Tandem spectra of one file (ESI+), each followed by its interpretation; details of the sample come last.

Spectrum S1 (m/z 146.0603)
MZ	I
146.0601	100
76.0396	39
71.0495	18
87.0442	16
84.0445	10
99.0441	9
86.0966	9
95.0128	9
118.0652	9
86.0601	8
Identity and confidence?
Ion formula probably C9H8NO+. Possibly formed in the source. Retention time: 0.6 min.

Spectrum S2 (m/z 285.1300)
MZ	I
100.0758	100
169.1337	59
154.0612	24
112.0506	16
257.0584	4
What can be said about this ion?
Ranked ion formulas (unconfirmed): C10H17N6O4+, score 0.10. Small ions: 154.0612 C6H8N3O2+, 112.0506 C4H6N3O+. Retention time: 0.6 min.

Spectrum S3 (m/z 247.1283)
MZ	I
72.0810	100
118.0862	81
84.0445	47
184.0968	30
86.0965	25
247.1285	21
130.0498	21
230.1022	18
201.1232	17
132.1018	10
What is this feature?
Fragments: 184.0968 C9H14NO3+, 118.0862 C5H12NO2+, 84.0445 C4H6NO+, 72.0810 C4H10N+. Tentatively gamma-glutamylvaline, CC(C)C(NC(=O)CCC(N)C(=O)O)C(=O)O (C10H18N2O5, [M+H]+). Class: Carboxylic acids and derivatives. Retention time: 0.5 min.
Chance of each structure for C10H18N2O5 [M+H]+: gamma-glutamylvaline, CC(C)C(NC(=O)CCC(N)C(=O)O)C(=O)O, p=68% | 2-amino-5-[[(1S)-1-carboxybutyl]amino]-5-oxopentanoic acid, CCCC(NC(=O)CCC(N)C(=O)O)C(=O)O, p=4% | none of these, p=28%

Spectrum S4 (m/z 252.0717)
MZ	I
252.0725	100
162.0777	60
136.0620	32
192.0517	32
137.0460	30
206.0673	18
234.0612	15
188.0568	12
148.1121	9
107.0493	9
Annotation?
Main product ions: 234.0612 C9H8N5O3+, 206.0673 C8H8N5O2+, 192.0517 C7H6N5O2+, 162.0777 C7H8N5+, 137.0460 C5H5N4O+, 136.0620 C5H6N5+. Tentatively 2-(9H-purin-6-ylamino)butanedioic acid, O=C(O)CC(Nc1ncnc2[nH]cnc12)C(=O)O (C9H9N5O4, [M+H]+). Class: Carboxylic acids and derivatives. Retention time: 0.7 min.
Chance of each structure for C9H9N5O4 [M+H]+: 2-(9H-purin-6-ylamino)butanedioic acid, O=C(O)CC(Nc1ncnc2[nH]cnc12)C(=O)O, p=58% | none of these, p=42%

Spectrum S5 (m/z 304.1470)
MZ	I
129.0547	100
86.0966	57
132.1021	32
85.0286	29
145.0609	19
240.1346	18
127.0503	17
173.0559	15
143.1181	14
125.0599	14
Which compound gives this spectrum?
Small ions: 143.1181 C7H15N2O+, 132.1021 C6H14NO2+, 86.0966 C5H12N+, 85.0286 C4H5O2+. Retention time: 0.8 min.

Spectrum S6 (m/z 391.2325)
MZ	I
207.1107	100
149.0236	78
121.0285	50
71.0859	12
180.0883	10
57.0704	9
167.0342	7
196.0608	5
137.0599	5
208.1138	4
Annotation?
Peaks explained: 207.1107 C9H16N2NaO2+, 149.0236 C8H5O3+, 121.0285 C7H5O2+, 71.0859 C5H11+. Ion formula probably C18H32N4NaO4+. Retention time: 0.8 min.

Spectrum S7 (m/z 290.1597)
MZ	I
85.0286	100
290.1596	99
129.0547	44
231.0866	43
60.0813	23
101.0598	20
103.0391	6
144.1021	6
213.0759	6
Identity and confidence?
Fragments: 231.0866 C10H15O6+, 129.0547 C6H9O3+, 85.0286 C4H5O2+, 60.0813 C3H10N+. Tentatively the lipid CAR 6:1;O2 (C13H23NO6, [M+H]+). Retention time: 0.8 min.

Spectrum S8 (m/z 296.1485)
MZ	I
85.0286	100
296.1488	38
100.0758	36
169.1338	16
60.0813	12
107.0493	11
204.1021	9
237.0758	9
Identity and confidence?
Fragments: 100.0758 C5H10NO+, 85.0286 C4H5O2+, 60.0813 C3H10N+. C15H22NO5+; most likely C15H21NO5 as [M+H]+. No structure assigned. Retention time: 0.7 min.
Chance of each structure for C15H21NO5 [M+H]+: 4-hydroxyphenylacetoylcarnitine, C[N+](C)(C)CC(CC(=O)[O-])OC(=O)Cc1ccc(O)cc1, p=26% | none of these, p=74%

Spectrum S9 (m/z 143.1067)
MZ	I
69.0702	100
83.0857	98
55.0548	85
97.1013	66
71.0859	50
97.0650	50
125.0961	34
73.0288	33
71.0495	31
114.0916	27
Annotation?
C8H15O2+; most likely C8H14O2 as [M+H]+. No structure assigned. Retention time: 0.5 min.
Chance of each structure for C8H14O2 [M+H]+: CCCC1CCCC(=O)O1, p=10% | none of these, p=90%

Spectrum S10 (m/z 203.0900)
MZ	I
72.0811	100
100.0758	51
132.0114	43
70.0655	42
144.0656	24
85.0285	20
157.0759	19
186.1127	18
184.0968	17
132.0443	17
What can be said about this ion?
Small ions: 144.0656 C6H10NO3+, 100.0758 C5H10NO+, 85.0285 C4H5O2+, 72.0811 C4H10N+, 70.0655 C4H8N+. Retention time: 0.7 min.

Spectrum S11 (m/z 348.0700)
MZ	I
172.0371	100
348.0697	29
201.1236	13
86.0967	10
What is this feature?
C14H15NNaO8+; most likely C14H15NO8 as [M+Na]+. No structure assigned. Retention time: 0.7 min.
Chance of each structure for C14H15NO8 [M+Na]+: Dihyroxy-1H-indole glucuronide I, O=C(O)C1OC(Oc2cc3[nH]ccc3cc2O)C(O)C(O)C1O, p=8% | O=C1Nc2ccccc2C1OC1OC(C(=O)O)C(O)C(O)C1O (in silico), p=5% | none of these, p=87%

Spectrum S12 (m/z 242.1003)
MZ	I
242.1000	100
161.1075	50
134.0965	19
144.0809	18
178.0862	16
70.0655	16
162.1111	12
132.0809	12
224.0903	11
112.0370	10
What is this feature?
The ion is C9H17NNaO5+. A better scan would help confirm this. Retention time: 0.6 min.

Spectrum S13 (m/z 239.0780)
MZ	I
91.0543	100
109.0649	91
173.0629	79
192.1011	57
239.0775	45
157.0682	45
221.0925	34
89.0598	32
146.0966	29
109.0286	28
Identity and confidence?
Small ions: 146.0966 C10H12N+, 109.0649 C7H9O+, 109.0286 C6H5O2+, 91.0543 C7H7+, 89.0598 C4H9O2+. Retention time: 0.8 min.

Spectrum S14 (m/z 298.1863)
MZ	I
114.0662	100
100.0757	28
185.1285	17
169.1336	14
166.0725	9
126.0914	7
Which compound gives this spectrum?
Small ions: 169.1336 C9H17N2O+, 166.0725 C6H8N5O+, 114.0662 C4H8N3O+. Retention time: 0.6 min.

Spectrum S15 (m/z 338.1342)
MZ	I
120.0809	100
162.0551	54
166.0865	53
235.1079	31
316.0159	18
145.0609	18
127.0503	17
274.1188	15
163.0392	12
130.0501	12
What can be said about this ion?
Main product ions: 235.1079 C12H15N2O3+, 166.0865 C9H12NO2+, 162.0551 C9H8NO2+, 145.0609 C5H9N2O3+, 127.0503 C5H7N2O2+, 120.0809 C8H10N+. Tentatively Asp-Gly-Phe, NC(CC(=O)O)C(=O)NCC(=O)NC(Cc1ccccc1)C(=O)O or a related isomer (C15H19N3O6, [M+H]+). Retention time: 0.8 min.
Chance of each structure for C15H19N3O6 [M+H]+: Asp-Gly-Phe, NC(CC(=O)O)C(=O)NCC(=O)NC(Cc1ccccc1)C(=O)O, p=14% | Gly-Asp-Phe, NCC(=O)NC(CC(=O)O)C(=O)NC(Cc1ccccc1)C(=O)O, p=3% | none of these, p=83%

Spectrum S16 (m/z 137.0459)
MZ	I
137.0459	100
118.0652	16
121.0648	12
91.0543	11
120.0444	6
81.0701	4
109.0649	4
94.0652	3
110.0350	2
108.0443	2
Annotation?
C5H5N4O+; most likely C5H4N4O as [M+H]+. No structure assigned. Retention time: 0.6 min.

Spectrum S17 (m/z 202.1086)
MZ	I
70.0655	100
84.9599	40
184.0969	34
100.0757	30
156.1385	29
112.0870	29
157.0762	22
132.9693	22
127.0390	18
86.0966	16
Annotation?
Ion formula probably C9H16NO4+. A better scan would help confirm this. Retention time: 0.5 min.

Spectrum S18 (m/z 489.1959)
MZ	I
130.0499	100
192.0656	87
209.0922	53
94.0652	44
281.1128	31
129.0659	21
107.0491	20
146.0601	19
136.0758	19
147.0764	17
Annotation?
Small ions: 136.0758 C8H10NO+, 130.0499 C5H8NO3+, 129.0659 C5H9N2O2+, 107.0491 C7H7O+, 94.0652 C6H8N+. Retention time: 0.6 min.

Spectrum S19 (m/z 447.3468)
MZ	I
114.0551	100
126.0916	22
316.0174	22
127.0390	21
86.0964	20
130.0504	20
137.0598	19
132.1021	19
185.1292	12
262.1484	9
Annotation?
Small ions: 130.0504 C5H8NO3+, 127.0390 C6H7O3+, 126.0916 C7H12NO+, 114.0551 C5H8NO2+, 86.0964 C5H12N+. Retention time: 0.7 min.

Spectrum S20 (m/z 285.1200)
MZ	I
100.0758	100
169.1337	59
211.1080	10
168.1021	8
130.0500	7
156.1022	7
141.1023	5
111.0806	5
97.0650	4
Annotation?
Ranked ion formulas (unconfirmed): C11H17N4O5+, score 0.10. Small ions: 156.1022 C8H14NO2+, 141.1023 C7H13N2O+, 130.0500 C5H8NO3+, 111.0806 C7H11O+, 100.0758 C5H10NO+. Retention time: 0.8 min.

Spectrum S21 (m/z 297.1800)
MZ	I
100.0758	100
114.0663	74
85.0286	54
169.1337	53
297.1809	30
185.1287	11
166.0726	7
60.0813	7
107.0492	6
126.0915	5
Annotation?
Main product ions: 169.1337 C9H17N2O+, 100.0758 C5H10NO+, 85.0286 C4H5O2+. Ion formula probably C15H25N2O4+. Retention time: 0.7 min.

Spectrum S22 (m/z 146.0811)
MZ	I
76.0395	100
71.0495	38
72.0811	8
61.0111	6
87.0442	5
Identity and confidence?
Fragment formulas: 76.0395 C2H6NO2+, 72.0811 C4H10N+, 71.0495 C4H7O+. Tentatively N-Isobutyrylglycine, CC(C)C(=O)NCC(=O)O (C6H11NO3, [M+H]+). Class: Carboxylic acids and derivatives. Retention time: 0.6 min.
Chance of each structure for C6H11NO3 [M+H]+: N-Isobutyrylglycine, CC(C)C(=O)NCC(=O)O, p=66% | N-butyrylglycine, CCCC(=O)NCC(=O)O, p=11% | none of these, p=23%

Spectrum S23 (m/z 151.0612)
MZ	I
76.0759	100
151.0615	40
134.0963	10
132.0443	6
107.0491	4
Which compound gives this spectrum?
The ion is C6H7N4O+. A better scan would help confirm this. Some main peaks are unassigned, so the spectrum may be mixed. Retention time: 0.5 min.

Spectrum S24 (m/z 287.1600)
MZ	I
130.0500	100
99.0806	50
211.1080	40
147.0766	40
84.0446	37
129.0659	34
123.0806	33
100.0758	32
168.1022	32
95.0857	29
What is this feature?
Main product ions: 211.1080 C10H15N2O3+, 130.0500 C5H8NO3+, 99.0806 C6H11O+. C13H23N2O5+; most likely C13H22N2O5 as [M+H]+. No structure assigned. Class: Carboxylic acids and derivatives. Retention time: 0.8 min.

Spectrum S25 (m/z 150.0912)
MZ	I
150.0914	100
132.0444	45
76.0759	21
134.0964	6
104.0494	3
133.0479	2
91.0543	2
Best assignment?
Peaks explained: 104.0494 C7H6N+, 91.0543 C7H7+. The ion is C9H12NO+. Retention time: 0.6 min.

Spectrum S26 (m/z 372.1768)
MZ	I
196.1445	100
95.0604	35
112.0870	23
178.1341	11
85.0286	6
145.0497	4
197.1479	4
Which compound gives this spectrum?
Ion formula probably C16H26N3O7+. This ion alone may not settle the call. Retention time: 0.6 min.

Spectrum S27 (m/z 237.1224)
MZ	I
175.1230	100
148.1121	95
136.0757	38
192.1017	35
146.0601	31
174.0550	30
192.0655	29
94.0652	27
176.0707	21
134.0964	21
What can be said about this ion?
Fragments: 175.1230 C11H15N2+, 148.1121 C10H14N+, 136.0757 C8H10NO+. The ion is C12H17N2O3+. Retention time: 0.7 min.
Chance of each structure for C12H18N2O4 [M+H-H2O]+: pyrraline, NC(CCCCn1c(C=O)ccc1CO)C(=O)O, p=25% | none of these, p=75%

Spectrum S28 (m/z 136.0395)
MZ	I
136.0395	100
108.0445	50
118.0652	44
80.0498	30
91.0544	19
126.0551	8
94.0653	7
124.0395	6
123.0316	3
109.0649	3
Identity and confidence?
Fragments: 108.0445 C6H6NO+, 80.0498 C5H6N+. Tentatively 5-Aminosalicylic acid, Nc1ccc(O)c(C(=O)O)c1 (C7H7NO3, [M+H-H2O]+). Class: Benzene and substituted derivatives. Retention time: 0.7 min.
Chance of each structure for C7H7NO3 [M+H-H2O]+: 5-Aminosalicylic acid, Nc1ccc(O)c(C(=O)O)c1, p=62% | 3-Hydroxyanthranilic acid, Nc1c(O)cccc1C(=O)O, p=6% | 3-aminosalicylic acid, Nc1cccc(C(=O)O)c1O, p=4% | none of these, p=28%

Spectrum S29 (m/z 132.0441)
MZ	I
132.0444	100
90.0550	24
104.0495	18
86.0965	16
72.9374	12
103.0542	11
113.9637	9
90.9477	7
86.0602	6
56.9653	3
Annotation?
Ion formula probably C8H6NO+. Possibly formed in the source. Retention time: 0.6 min.

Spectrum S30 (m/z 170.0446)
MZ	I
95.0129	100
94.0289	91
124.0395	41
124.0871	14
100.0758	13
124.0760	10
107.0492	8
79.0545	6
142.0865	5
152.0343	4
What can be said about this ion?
Peaks explained: 95.0129 C5H3O2+, 94.0289 C5H4NO+. Tentatively N-(2-furoyl)glycine, O=C(O)CNC(=O)c1ccco1 (C7H7NO4, [M+H]+). Retention time: 0.7 min.
Chance of each structure for C7H7NO4 [M+H]+: N-(2-furoyl)glycine, O=C(O)CNC(=O)c1ccco1, p=57% | none of these, p=43%

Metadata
Organism: Homo sapiens
Acquired on: Q Exactive
Clinical group: healthy
Material: urine
Extract: methanol
Method: C18 positive ESI, Q Exactive
Dataset: Amerindians UrbanizationGradient
